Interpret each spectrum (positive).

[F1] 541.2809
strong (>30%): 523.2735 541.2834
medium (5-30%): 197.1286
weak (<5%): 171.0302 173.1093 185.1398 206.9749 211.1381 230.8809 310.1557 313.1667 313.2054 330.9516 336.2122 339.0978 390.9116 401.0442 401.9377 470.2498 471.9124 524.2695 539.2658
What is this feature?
Formula candidates: C32H37N4O4+ (score 0.17, explains 69%). Precursor loses H2O to 523.2735. Observed at 3.1 min.

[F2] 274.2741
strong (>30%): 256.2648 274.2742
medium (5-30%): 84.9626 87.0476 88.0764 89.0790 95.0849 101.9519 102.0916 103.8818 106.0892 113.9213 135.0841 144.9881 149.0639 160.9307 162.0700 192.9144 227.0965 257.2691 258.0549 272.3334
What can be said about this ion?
Best ion formula, uncertain: C16H36NO2+. Observed at 5.3 min.

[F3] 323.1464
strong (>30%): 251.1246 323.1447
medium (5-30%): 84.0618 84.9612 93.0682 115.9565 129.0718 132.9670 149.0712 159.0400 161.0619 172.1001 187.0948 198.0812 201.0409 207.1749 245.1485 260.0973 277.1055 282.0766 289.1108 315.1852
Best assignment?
Precursor loses C2H6O to 277.1055. Observed at 5.7 min.

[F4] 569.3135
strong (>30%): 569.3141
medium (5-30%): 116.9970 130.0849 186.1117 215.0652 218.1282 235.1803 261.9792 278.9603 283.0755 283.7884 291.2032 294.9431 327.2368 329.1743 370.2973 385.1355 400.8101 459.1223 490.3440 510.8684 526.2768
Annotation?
Best ion formula, uncertain: C26H50O11P+. A better scan would help confirm this. Observed at 6.4 min.

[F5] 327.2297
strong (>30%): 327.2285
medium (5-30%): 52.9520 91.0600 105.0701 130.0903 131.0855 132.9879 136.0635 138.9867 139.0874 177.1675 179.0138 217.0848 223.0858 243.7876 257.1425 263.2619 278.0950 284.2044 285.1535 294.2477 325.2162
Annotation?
The ion is C20H32NaO2+. This ion alone may not settle the call. Observed at 7.3 min.

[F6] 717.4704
strong (>30%): 195.0029 [C3H9NaO6P+]
medium (5-30%): 115.0380 123.1228 176.9939 196.0078 523.4683 717.4648 [precursor]
weak (<5%): 111.1170 156.1405 159.9941 196.9666 197.0183 369.2678 402.2110 437.1944 438.2021 509.3064 524.4712 525.4817 527.8287 649.3901 657.4337
Identity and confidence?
Best ion formula, uncertain: C36H71NaO10P+. Observed at 7.3 min.

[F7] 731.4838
strong (>30%): 195.0026 [C3H9NaO6P+]
medium (5-30%): 111.1149 127.0406 [C6H7O3+] 145.0529 176.9904 220.1470 225.2203 [C15H29O+] 286.1173 313.2743 [C19H37O3+] 327.2887 [C20H39O3+] 369.2607 483.7290 507.2718 537.4861 537.5503 538.5056 559.4694 560.4758 731.4836 [precursor]
weak (<5%): 221.2307 281.1793 426.2372
Best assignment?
Best ion formula, uncertain: C37H73NaO10P+. Observed at 7.4 min.

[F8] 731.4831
strong (>30%): 195.0031
medium (5-30%): 67.8830 95.0858 [C7H11+] 176.9950 204.1106 225.2253 327.2826 330.8283 369.2639 401.2124 537.4885 538.4891 538.5304 559.4592 577.5005 616.2545 731.4833 [precursor]
weak (<5%): 109.0647 [C7H9O+] 111.1156 [C8H15+] 151.1516 363.2548 401.2642
What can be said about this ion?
Best ion formula, uncertain: C37H73NaO10P+. Observed at 7.6 min.

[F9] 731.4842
strong (>30%): 195.0031
medium (5-30%): 95.0888 97.0311 97.0978 109.1063 111.1150 369.2588 537.4875 538.4873 559.4665 731.4783 [precursor]
weak (<5%): 83.0860 [C6H11+] 123.1178 127.0406 135.1236 145.0476 165.1717 381.9304 387.1749 454.2025 577.1807 593.5950
What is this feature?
Best ion formula, uncertain: C37H73NaO10P+. Observed at 7.7 min.

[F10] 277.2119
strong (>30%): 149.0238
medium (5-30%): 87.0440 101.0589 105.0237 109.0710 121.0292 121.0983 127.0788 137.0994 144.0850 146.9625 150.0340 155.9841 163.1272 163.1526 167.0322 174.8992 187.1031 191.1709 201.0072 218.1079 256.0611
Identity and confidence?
By mass alone: 87.0440 C4H7O2+. Observed at 7.9 min.

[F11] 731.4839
strong (>30%): 195.0029 [C3H9NaO6P+]
medium (5-30%): 176.9941 196.0052 369.2623 537.4872 538.4938 560.4750 731.4835 [precursor]
weak (<5%): 81.9683 111.1170 123.1171 124.1161 141.1038 176.0554 194.8884 207.2117 231.0926 308.2301 350.7266 370.2610 563.4993 601.9892
Identity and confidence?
Best ion formula, uncertain: C37H73NaO10P+. Observed at 8.2 min.

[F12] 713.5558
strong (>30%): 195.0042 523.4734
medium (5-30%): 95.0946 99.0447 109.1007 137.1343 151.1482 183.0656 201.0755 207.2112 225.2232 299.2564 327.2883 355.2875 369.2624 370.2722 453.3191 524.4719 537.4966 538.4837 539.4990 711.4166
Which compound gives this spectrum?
By mass alone: 137.1343 C10H17+. Observed at 8.8 min.

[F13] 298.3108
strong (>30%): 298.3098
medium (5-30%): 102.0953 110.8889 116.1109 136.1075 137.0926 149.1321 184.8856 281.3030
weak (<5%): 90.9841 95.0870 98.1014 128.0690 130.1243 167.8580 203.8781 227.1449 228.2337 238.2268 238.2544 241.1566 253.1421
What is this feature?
Best ion formula, uncertain: C19H40NO+. Observed at 9.1 min.

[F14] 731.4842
strong (>30%): 195.0033
medium (5-30%): 95.0856 [C7H11+] 109.1017 [C8H13+] 145.0525 176.9958 196.0049 415.2130 [C17H36O9P+] 537.4891 538.4908 559.4562 731.4789 [precursor]
weak (<5%): 85.1037 97.0281 [C5H5O2+] 99.0468 154.8913 184.8912 197.0101 225.2199 328.2812 369.2610 387.2667 475.2554
Annotation?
C37H73NaO10P+; most likely C37H73O10P as [M+Na]+. No structure assigned. Observed at 9.2 min.

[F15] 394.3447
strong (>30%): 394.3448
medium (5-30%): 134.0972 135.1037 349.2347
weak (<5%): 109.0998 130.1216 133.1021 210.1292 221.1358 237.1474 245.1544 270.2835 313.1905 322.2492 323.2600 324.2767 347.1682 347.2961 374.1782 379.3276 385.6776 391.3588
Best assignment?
Best ion formula, uncertain: C28H44N+. A better scan would help confirm this. Observed at 9.3 min.

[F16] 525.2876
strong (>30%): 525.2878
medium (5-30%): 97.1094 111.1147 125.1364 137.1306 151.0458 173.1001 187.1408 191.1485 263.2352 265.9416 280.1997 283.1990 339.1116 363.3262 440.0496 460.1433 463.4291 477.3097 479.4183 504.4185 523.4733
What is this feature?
No confident match or formula. Observed at 9.8 min.

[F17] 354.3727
strong (>30%): 284.2942 [C18H38NO+ loss of C5H10] 354.3723 [precursor]
medium (5-30%): 285.2955
weak (<5%): 65.0776 82.0995 83.0895 88.0739 [C4H10NO+] 100.0939 102.0922 [C5H12NO+] 110.1051 116.1049 135.0818 144.1401 [C8H18NO+] 158.1532 [C9H20NO+ loss of C14H28] 172.1676 186.1850 [C11H24NO+ loss of C12H24] 214.2091 228.2262 286.3012 313.3210 352.2874 352.3571
Identity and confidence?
C23H48NO+; most likely C23H47NO as [M+H]+. No structure assigned. Class: Fatty Acyls. Observed at 9.9 min.
Ranked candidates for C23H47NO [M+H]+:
amylamine-C18:0, CCCCCCCCCCCCCCCCCC(=O)NCCCCC 23%
N-(3-methylbutyl)octadecanamide, CCCCCCCCCCCCCCCCCC(=O)NCCC(C)C 13%
CCCCCCCCCCCCCCCCCC(=O)NCC(C)CC (in silico) 9%
other 55%

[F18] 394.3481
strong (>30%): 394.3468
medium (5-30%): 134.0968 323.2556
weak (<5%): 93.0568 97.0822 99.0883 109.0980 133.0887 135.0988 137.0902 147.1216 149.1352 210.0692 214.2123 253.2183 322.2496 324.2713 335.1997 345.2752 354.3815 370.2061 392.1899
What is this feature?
Likely DODPA, CC(C)(C)CC(C)(C)c1ccc(Nc2ccc(C(C)(C)CC(C)(C)C)cc2)cc1 (C28H43N, [M+H]+). Observed at 9.9 min.

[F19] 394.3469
strong (>30%): 394.3473 [precursor]
medium (5-30%): 134.0972 [C9H12N+] 323.2611
weak (<5%): 106.0668 135.1000 282.2217 [C20H28N+ from *c1ccc(Nc2ccc(C(C)(C)CC(C)(C)C)cc2)cc1] 322.2541 [C23H32N+ from *C(C)(C)c1ccc(Nc2ccc(C(C)(C)CC(C)(C)C)cc2)cc1] 324.2634 325.2641 336.2714
Which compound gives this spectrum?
Likely DODPA, CC(C)(C)CC(C)(C)c1ccc(Nc2ccc(C(C)(C)CC(C)(C)C)cc2)cc1 (C28H43N, [M+H]+). Class: Benzene and substituted derivatives. Observed at 10.2 min.
Ranked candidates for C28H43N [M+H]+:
DODPA, CC(C)(C)CC(C)(C)c1ccc(Nc2ccc(C(C)(C)CC(C)(C)C)cc2)cc1 71%
CCCCCC(C)(C)c1ccc(Nc2ccc(C(C)(C)CCCCC)cc2)cc1 12%
CCC(C)(C)C(C)(C)c1ccc(Nc2ccc(C(C)(C)C(C)(C)CC)cc2)cc1 4%
other 13%

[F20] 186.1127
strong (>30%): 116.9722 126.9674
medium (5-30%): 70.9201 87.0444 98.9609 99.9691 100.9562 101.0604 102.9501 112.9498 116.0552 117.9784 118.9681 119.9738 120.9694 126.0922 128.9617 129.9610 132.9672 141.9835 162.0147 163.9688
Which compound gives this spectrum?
Best ion formula, uncertain: C9H16NO3+. The call may need more than this one scan. Some main peaks are unassigned, so the spectrum may be mixed. Observed at 10.9 min.

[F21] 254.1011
strong (>30%): 87.0444 [C4H7O2+ loss of C6H10NNaO3] 112.0763 [C6H10NO+ loss of C4H7NaO4] 172.0973 [C8H14NO3+ loss of C2H3NaO2]
medium (5-30%): 52.0677 60.0321 61.9164 64.0683 83.8963 85.9368 86.0591 [C4H8NO+ loss of C6H9NaO4] 88.0485 101.0577 102.0606 115.9697 117.9811 151.1002 172.0668 173.0946 187.1171 196.1199 213.1202 224.1116
Which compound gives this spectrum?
Best ion formula, uncertain: C10H17NNaO5+. A better scan would help confirm this. Observed at 11.9 min.

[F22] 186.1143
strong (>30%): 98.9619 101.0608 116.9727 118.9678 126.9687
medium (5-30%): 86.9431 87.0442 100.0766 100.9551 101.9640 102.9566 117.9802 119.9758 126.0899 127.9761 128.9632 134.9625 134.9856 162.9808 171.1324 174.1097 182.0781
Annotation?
Best ion formula, uncertain: C9H16NO3+. The call may need more than this one scan. Some main peaks are unassigned, so the spectrum may be mixed. Observed at 12.0 min.

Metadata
Mass spectrometer: maXis
Sample: run type: blank
Dataset: Cave Bacteria Metabolic Profiling
